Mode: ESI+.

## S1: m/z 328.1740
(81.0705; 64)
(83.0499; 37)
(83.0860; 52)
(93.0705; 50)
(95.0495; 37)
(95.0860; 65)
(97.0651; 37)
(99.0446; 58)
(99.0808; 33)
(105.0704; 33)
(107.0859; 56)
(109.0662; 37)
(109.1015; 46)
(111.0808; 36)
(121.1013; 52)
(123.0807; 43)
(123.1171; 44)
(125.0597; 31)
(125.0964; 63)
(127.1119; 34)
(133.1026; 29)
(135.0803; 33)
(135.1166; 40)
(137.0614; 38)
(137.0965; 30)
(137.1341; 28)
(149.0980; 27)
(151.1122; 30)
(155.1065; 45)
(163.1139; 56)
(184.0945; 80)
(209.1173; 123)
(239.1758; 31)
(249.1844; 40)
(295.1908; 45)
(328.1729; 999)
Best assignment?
C14H27NNaO6+; most likely C14H27NO6 as [M+Na]+. No structure assigned. This ion alone may not settle the call. Confidence 0.74. RT = 216 s.
Fragment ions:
m/z 328.1729 C14H27NNaO6+ precursor
m/z 209.1173 C12H17O3+
m/z 184.0945 C7H15NNaO3+
m/z 155.1065 C9H15O2+
m/z 151.1122 C10H15O+
m/z 137.0965 C9H13O+
m/z 135.1166 C10H15+
m/z 127.1119 C8H15O+
m/z 125.0597 C7H9O2+
m/z 123.1171 C9H15+
m/z 121.1013 C9H13+
m/z 111.0808 C7H11O+
m/z 109.1015 C8H13+
m/z 107.0859 C8H11+
m/z 105.0704 C8H9+
m/z 99.0808 C6H11O+
m/z 99.0446 C5H7O2+
m/z 97.0651 C6H9O+
m/z 95.0860 C7H11+
m/z 95.0495 C6H7O+
m/z 93.0705 C7H9+
m/z 83.0860 C6H11+
m/z 83.0499 C5H7O+
m/z 81.0705 C6H9+

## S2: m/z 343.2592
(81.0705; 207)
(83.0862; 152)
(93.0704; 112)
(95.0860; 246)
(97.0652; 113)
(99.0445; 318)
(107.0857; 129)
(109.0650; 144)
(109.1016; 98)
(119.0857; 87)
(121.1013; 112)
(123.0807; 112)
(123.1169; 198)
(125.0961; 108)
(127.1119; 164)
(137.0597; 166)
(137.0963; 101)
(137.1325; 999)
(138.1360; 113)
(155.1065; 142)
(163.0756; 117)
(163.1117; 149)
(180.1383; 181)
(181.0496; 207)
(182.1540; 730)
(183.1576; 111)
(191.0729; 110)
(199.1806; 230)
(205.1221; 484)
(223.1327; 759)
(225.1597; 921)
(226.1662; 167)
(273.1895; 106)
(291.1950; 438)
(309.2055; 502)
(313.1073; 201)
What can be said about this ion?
Formula candidates: C18H35N2O4+ 0.10. By mass alone: 137.1325 C10H17+, 137.0963 C9H13O+, 127.1119 C8H15O+, 123.1169 C9H15+, 121.1013 C9H13+, 119.0857 C9H11+, 109.1016 C8H13+, 109.0650 C7H9O+, 107.0857 C8H11+, 99.0445 C5H7O2+, 97.0652 C6H9O+, 95.0860 C7H11+, 93.0704 C7H9+, 83.0862 C6H11+, 81.0705 C6H9+. RT = 220 s

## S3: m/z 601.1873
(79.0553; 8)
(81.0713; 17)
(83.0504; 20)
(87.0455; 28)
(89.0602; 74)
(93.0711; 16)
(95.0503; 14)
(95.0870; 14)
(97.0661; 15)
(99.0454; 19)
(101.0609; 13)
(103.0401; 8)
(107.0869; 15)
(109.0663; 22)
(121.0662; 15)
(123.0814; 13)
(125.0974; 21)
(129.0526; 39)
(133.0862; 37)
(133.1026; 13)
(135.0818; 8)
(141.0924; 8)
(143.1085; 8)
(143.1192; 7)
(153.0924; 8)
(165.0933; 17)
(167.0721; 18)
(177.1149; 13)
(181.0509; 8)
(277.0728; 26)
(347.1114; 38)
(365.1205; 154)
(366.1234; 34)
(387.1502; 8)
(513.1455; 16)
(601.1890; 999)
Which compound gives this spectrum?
Tentatively O=C(OCCOCCO)c1ccccc1C(=O)OCCOCCOC(=O)c1ccccc1C(=O)OCCOCCO (C28H34O13, [M+Na]+). This scan alone may not settle the call. Confidence 0.53. RT = 221 s.
Fragment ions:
m/z 601.1890 C28H34NaO13+ precursor
m/z 387.1502 C14H27O12+
m/z 365.1205 C16H22NaO8+
m/z 129.0526 C4H10NaO3+
m/z 89.0602 C4H9O2+
Chance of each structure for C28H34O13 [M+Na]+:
0.53 O=C(OCCOCCO)c1ccccc1C(=O)OCCOCCOC(=O)c1ccccc1C(=O)OCCOCCO
0.47 not listed

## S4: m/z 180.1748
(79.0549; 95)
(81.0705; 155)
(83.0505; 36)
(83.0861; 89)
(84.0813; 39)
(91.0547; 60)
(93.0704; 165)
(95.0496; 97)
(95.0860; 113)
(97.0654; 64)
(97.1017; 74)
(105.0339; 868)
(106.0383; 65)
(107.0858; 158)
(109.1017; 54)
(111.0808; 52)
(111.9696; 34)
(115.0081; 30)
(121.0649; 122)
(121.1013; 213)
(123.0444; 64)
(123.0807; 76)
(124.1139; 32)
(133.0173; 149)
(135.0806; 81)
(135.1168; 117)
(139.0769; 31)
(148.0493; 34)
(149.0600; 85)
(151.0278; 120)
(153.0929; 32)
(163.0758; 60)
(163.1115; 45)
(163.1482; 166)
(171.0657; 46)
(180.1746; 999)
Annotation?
Ion formula C12H22N+; adduct and structure open. Possibly formed in the source. RT = 225 s

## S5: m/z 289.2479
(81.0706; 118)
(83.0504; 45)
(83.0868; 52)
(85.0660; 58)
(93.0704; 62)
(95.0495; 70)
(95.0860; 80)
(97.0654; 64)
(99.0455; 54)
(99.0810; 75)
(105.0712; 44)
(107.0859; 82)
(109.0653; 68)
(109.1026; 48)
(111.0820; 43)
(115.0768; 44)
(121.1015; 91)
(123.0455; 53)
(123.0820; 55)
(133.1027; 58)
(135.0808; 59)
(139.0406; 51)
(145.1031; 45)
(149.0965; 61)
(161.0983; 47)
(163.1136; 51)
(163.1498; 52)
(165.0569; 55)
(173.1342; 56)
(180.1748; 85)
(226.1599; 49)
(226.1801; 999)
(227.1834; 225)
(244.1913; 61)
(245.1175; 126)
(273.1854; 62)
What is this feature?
Formula candidates: C15H33N2O3+ 0.27. By mass alone: 99.0810 C6H11O+, 81.0706 C6H9+. RT = 227 s

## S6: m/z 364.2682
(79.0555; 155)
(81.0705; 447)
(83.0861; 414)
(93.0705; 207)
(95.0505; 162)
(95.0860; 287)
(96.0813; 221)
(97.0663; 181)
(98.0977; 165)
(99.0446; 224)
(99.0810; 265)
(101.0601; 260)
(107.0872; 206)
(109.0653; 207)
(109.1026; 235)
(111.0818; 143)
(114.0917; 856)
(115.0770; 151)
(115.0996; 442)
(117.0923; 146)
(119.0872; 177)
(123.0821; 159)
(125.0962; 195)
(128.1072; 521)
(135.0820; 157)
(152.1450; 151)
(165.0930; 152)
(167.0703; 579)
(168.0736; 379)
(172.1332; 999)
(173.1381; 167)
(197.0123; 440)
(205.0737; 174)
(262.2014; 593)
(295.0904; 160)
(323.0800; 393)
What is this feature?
Formula candidates: C18H38NO6+ 0.42. By mass alone: 172.1332 C9H18NO2+, 128.1072 C7H14NO+, 114.0917 C6H12NO+, 109.0653 C7H9O+, 101.0601 C5H9O2+, 99.0810 C6H11O+, 99.0446 C5H7O2+, 96.0813 C6H10N+, 95.0860 C7H11+, 93.0705 C7H9+, 83.0861 C6H11+, 81.0705 C6H9+. RT = 228 s

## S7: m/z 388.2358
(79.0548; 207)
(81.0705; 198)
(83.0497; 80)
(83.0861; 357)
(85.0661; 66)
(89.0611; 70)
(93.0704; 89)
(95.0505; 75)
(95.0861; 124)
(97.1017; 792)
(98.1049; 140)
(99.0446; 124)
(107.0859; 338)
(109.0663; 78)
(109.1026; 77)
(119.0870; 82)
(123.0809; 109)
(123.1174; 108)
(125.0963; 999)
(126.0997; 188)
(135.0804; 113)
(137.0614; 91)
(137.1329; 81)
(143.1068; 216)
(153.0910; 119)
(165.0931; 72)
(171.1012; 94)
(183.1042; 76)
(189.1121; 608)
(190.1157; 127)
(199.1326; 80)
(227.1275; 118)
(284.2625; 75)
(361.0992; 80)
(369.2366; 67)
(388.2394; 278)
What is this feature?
By mass alone: 143.1068 C8H15O2+, 137.1329 C10H17+, 123.1174 C9H15+, 107.0859 C8H11+, 99.0446 C5H7O2+, 97.1017 C7H13+, 95.0861 C7H11+, 93.0704 C7H9+, 83.0861 C6H11+, 83.0497 C5H7O+, 81.0705 C6H9+, 79.0548 C6H7+. RT = 233 s

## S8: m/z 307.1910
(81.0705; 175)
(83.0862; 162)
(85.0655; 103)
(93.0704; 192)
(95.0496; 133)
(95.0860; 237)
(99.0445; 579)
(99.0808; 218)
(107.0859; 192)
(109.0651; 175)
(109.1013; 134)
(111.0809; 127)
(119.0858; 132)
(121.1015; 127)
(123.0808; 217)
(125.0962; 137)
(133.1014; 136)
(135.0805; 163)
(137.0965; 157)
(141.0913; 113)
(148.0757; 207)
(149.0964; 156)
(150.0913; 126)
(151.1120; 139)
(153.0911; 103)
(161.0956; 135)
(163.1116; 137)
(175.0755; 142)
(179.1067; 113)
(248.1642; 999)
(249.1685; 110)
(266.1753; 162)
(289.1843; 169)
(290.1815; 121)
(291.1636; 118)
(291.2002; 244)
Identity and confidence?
Ion formula probably C18H27O4+. Confidence 0.52. RT = 235 s.
Fragment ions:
m/z 179.1067 C11H15O2+
m/z 175.0755 C11H11O2+
m/z 163.1116 C11H15O+
m/z 161.0956 C11H13O+
m/z 153.0911 C9H13O2+
m/z 151.1120 C10H15O+
m/z 149.0964 C10H13O+
m/z 141.0913 C8H13O2+
m/z 137.0965 C9H13O+
m/z 121.1015 C9H13+
m/z 119.0858 C9H11+
m/z 111.0809 C7H11O+
m/z 109.1013 C8H13+
m/z 109.0651 C7H9O+
m/z 107.0859 C8H11+
m/z 99.0808 C6H11O+
m/z 99.0445 C5H7O2+
m/z 95.0860 C7H11+
m/z 95.0496 C6H7O+
m/z 93.0704 C7H9+
m/z 85.0655 C5H9O+
m/z 83.0862 C6H11+
m/z 81.0705 C6H9+

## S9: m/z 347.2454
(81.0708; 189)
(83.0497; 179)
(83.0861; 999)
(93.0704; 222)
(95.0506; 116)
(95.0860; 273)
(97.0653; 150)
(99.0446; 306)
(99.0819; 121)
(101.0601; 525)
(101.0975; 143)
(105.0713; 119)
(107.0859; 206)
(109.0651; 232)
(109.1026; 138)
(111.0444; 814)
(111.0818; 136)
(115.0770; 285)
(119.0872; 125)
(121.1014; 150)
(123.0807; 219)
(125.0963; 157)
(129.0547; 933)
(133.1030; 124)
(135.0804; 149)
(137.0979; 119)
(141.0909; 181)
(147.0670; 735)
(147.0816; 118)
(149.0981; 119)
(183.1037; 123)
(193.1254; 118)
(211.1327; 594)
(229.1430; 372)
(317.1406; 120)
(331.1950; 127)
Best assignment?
By mass alone: 129.0547 C6H9O3+, 121.1014 C9H13+, 111.0444 C6H7O2+, 109.0651 C7H9O+, 107.0859 C8H11+, 101.0601 C5H9O2+, 99.0446 C5H7O2+, 97.0653 C6H9O+, 95.0860 C7H11+, 93.0704 C7H9+, 83.0861 C6H11+, 83.0497 C5H7O+. RT = 238 s

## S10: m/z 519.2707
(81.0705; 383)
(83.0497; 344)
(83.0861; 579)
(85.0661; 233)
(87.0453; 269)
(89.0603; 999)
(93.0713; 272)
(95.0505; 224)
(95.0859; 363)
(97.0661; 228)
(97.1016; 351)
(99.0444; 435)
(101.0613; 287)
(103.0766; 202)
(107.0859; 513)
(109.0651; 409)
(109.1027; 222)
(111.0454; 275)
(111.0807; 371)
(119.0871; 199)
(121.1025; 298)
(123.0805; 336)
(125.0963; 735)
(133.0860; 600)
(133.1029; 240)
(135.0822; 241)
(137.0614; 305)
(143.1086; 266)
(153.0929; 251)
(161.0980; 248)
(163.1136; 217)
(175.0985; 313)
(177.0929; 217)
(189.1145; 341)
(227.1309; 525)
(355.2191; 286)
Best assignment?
Formula candidates: C27H39N2O8+ 0.09. By mass alone: 111.0807 C7H11O+, 109.0651 C7H9O+, 107.0859 C8H11+, 99.0444 C5H7O2+, 97.1016 C7H13+, 95.0859 C7H11+, 89.0603 C4H9O2+, 83.0861 C6H11+, 83.0497 C5H7O+, 81.0705 C6H9+. Commonly read as 89.0603 (polyethylene glycol unit), though other structures fit. RT = 247 s

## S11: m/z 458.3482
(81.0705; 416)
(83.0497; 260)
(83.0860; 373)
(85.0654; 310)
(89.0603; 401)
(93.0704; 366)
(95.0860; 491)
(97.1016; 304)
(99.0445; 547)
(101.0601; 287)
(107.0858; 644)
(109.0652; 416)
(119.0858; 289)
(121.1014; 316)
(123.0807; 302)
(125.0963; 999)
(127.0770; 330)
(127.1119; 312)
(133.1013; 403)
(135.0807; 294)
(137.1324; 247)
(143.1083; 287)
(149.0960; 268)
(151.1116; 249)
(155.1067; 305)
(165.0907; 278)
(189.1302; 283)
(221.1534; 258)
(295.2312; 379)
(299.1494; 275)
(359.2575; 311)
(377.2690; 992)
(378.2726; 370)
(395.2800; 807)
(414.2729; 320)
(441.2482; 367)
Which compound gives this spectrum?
Formula candidates: C25H48NO6+ 0.63. Under C25H48NO6+: peaks explained: 395.2800 C23H39O5+, 377.2690 C23H37O4+, 359.2575 C23H35O3+, 221.1534 C14H21O2+, 165.0907 C10H13O2+, 155.1067 C9H15O2+, 151.1116 C10H15O+, 149.0960 C10H13O+, 137.1324 C10H17+, 127.1119 C8H15O+, 121.1014 C9H13+, 119.0858 C9H11+, 109.0652 C7H9O+, 107.0858 C8H11+, 101.0601 C5H9O2+, 99.0445 C5H7O2+, 97.1016 C7H13+, 95.0860 C7H11+, 93.0704 C7H9+, 85.0654 C5H9O+, 83.0860 C6H11+, 83.0497 C5H7O+, 81.0705 C6H9+. RT = 247 s

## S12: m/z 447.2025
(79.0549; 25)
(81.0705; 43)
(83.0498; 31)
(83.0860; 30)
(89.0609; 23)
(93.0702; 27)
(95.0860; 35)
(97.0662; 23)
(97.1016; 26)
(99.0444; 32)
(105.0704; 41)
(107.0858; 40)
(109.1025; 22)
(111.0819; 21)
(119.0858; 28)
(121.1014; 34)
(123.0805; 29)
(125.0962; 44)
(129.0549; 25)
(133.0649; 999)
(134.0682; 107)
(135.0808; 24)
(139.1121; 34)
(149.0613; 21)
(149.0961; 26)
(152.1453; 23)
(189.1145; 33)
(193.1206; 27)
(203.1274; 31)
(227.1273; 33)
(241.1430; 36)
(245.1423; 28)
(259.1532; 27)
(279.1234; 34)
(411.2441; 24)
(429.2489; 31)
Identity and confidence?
Ion formula probably C24H31O8+. This scan alone may not settle the call. Confidence 0.72. RT = 255 s.
Fragment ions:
m/z 133.0649 C9H9O+
m/z 107.0858 C8H11+
m/z 105.0704 C8H9+
m/z 81.0705 C6H9+
Chance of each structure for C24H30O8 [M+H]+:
0.08 COc1ccc(C2OC3COC(c4ccc(C)c(C)c4)OC3C(C(O)CO)O2)cc1OC
0.06 COc1ccc(C2OCC3OC(c4ccc(C)c(C)c4)OC(C(O)CO)C3O2)cc1OC
0.86 not listed

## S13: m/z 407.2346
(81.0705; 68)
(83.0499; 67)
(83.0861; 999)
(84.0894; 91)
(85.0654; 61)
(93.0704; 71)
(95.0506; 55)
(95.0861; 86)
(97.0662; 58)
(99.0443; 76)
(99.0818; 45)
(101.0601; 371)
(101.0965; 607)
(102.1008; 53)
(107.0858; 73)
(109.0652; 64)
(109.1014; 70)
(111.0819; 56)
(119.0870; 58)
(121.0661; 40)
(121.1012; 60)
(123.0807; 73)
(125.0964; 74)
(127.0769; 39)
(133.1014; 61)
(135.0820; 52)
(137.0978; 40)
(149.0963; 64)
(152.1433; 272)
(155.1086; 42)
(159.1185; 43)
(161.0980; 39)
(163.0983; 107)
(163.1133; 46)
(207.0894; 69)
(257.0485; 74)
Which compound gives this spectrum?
By mass alone: 152.1433 C10H18N+, 149.0963 C10H13O+, 121.1012 C9H13+, 109.1014 C8H13+, 109.0652 C7H9O+, 107.0858 C8H11+, 101.0965 C6H13O+, 101.0601 C5H9O2+, 99.0443 C5H7O2+, 95.0861 C7H11+, 93.0704 C7H9+, 85.0654 C5H9O+, 83.0861 C6H11+, 83.0499 C5H7O+, 81.0705 C6H9+. RT = 259 s

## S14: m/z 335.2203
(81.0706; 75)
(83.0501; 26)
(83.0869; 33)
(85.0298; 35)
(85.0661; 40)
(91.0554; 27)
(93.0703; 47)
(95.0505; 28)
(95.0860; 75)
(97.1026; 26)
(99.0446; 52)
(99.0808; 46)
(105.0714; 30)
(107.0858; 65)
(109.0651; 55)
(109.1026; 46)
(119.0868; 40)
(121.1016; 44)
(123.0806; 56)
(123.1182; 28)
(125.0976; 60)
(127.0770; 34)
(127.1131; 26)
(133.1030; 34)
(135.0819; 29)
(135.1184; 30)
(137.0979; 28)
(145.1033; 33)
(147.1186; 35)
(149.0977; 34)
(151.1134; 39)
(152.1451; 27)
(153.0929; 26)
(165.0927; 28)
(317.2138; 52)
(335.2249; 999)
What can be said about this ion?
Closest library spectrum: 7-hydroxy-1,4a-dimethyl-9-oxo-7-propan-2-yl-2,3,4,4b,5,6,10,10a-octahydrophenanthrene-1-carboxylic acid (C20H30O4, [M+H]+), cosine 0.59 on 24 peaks; too weak to name it. Formula candidates: C20H31O4+ 0.18. By mass alone: 121.1016 C9H13+, 109.0651 C7H9O+, 107.0858 C8H11+, 99.0808 C6H11O+, 99.0446 C5H7O2+, 95.0860 C7H11+, 93.0703 C7H9+, 81.0706 C6H9+. RT = 260 s

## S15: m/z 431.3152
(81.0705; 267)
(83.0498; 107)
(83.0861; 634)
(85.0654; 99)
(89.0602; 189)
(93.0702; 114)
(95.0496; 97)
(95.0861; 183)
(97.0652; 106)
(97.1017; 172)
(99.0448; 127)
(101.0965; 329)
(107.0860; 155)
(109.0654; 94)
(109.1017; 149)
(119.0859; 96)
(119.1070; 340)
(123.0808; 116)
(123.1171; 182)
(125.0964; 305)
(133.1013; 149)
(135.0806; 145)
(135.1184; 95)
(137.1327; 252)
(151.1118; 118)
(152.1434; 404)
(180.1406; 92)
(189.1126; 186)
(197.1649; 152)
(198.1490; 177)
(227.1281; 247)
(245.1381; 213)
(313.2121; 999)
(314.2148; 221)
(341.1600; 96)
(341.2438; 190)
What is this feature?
By mass alone: 152.1434 C10H18N+, 151.1118 C10H15O+, 137.1327 C10H17+, 123.1171 C9H15+, 119.1070 C6H15O2+, 119.0859 C9H11+, 109.1017 C8H13+, 109.0654 C7H9O+, 107.0860 C8H11+, 101.0965 C6H13O+, 99.0448 C5H7O2+, 97.1017 C7H13+, 97.0652 C6H9O+, 95.0861 C7H11+, 95.0496 C6H7O+, 93.0702 C7H9+, 89.0602 C4H9O2+, 85.0654 C5H9O+, 83.0861 C6H11+, 83.0498 C5H7O+, 81.0705 C6H9+. Commonly read as 89.0602 (polyethylene glycol unit), though other structures fit. RT = 262 s

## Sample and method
Listed for the study as a whole: Homo sapiens, environmental samples
MS platform: Orbitrap (Q-Exactive)
Preparation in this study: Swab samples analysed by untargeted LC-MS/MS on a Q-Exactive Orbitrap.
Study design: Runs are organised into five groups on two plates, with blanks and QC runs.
Material: swab
Accession: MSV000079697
